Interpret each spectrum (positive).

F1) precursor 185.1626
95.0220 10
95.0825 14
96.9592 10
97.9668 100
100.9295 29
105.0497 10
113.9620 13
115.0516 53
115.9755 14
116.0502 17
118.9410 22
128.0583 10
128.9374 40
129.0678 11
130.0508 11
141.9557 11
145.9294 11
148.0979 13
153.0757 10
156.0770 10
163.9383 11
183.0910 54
Ion formula probably C10H21N2O+. A better scan would help confirm this. Much of the strong signal is not assigned to this ion. RT 270 s.

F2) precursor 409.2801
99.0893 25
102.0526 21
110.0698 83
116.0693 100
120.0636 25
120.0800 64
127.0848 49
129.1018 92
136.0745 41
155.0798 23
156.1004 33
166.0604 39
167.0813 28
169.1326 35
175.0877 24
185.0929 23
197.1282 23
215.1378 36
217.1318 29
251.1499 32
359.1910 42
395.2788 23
By mass alone: 120.0636 C4H10NO3+, 116.0693 C5H10NO2+, 102.0526 C4H8NO2+, 99.0893 C5H11N2+. Formula candidates: C21H37N4O4+ 0.09. RT 271 s.

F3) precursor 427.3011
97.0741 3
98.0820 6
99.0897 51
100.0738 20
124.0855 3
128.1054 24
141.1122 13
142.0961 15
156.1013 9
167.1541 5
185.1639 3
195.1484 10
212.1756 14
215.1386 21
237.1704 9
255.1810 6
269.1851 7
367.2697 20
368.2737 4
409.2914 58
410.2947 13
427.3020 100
[M+H]+ of C20H38N6O4; probably leupeptin, CC(=O)NC(CC(C)C)C(=O)NC(CC(C)C)C(=O)NC(C=O)CCCNC(=N)N or a near isomer. RT 272 s.
Structure candidates for C20H38N6O4 [M+H]+, most likely first: leupeptin, CC(=O)NC(CC(C)C)C(=O)NC(CC(C)C)C(=O)NC(C=O)CCCNC(=N)N (24%); Acetyl-leucyl-isoleucyl-argininal, CCC(C)C(NC(=O)C(CC(C)C)NC(C)=O)C(=O)NC(C=O)CCCNC(=N)N (3%); not listed (73%)
Peak assignments: 427.3020 C20H39N6O4+ precursor; 409.2914 C20H37N6O3+; 367.2697 C19H35N4O3+; 237.1704 C12H21N4O+; 195.1484 C11H19N2O+; 185.1639 C10H21N2O+; 167.1541 C10H19N2+; 156.1013 C8H14NO2+; 142.0961 C6H12N3O+; 141.1122 C6H13N4+; 128.1054 C7H14NO+; 124.0855 C6H10N3+; 100.0738 C5H10NO+; 99.0897 C5H11N2+; 97.0741 C5H9N2+

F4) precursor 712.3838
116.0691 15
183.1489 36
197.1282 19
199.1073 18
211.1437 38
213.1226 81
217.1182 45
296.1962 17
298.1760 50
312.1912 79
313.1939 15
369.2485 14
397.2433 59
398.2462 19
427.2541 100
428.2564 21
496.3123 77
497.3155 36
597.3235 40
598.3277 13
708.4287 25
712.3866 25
C32H54N7O11+; most likely C32H53N7O11 as [M+H]+. No structure assigned. RT 273 s.
Peak assignments: 712.3866 C32H54N7O11+ precursor; 213.1226 C10H17N2O3+; 199.1073 C9H15N2O3+; 197.1282 C10H17N2O2+; 183.1489 C10H19N2O+; 116.0691 C5H10NO2+

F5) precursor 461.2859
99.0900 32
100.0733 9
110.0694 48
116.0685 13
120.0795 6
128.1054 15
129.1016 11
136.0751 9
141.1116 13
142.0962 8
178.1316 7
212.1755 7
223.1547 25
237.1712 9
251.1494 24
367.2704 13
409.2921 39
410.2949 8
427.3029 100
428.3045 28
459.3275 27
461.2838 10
By mass alone: 116.0685 C5H10NO2+, 99.0900 C5H11N2+. RT 286 s.

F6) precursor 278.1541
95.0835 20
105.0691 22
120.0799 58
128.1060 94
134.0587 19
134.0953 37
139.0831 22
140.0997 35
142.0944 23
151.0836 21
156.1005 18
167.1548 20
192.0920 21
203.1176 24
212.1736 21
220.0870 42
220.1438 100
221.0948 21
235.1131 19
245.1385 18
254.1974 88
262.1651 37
Not annotated. RT 294 s.

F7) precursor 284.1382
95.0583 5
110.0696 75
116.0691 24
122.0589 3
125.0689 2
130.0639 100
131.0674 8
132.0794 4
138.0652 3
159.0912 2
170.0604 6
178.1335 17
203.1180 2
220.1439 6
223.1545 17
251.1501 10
[M+H]+ of C16H17N3O2; probably cyclo(L-Trp-L-Pro), O=C1NC(Cc2c[nH]c3ccccc23)C(=O)N2CCCC12 or a near isomer. Likely class: Carboxylic acids and derivatives. RT 286 s.
Structure candidates for C16H17N3O2 [M+H]+, most likely first: cyclo(L-Trp-L-Pro), O=C1NC(Cc2c[nH]c3ccccc23)C(=O)N2CCCC12 (79%); not listed (21%)
Peak assignments: 170.0604 C11H8NO+; 132.0794 C9H10N+; 130.0639 C9H8N+; 116.0691 C5H10NO2+; 110.0696 C5H8N3+; 95.0583 C5H7N2+

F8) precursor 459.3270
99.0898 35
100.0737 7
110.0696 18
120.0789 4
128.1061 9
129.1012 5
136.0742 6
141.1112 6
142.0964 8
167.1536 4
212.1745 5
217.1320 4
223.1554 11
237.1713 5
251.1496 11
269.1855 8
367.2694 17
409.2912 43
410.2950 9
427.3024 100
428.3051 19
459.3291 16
Losses from the precursor: CH4O to 427.3024. By mass alone: 99.0898 C5H11N2+. RT 279 s.

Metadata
Organism: Xenorhabdus
Acquired on: impact
Preparation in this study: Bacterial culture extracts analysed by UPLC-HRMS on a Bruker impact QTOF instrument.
Study design: UPLC-HRMS screen of 30 entomopathogenic bacterial strains of the genera Xenorhabdus and Photorhabdus. Culture extracts of each strain were measured alongside blanks and medium controls to compare their metabolite profiles.
Data set: Xenorhabdus Photorhabdus GoetheUni
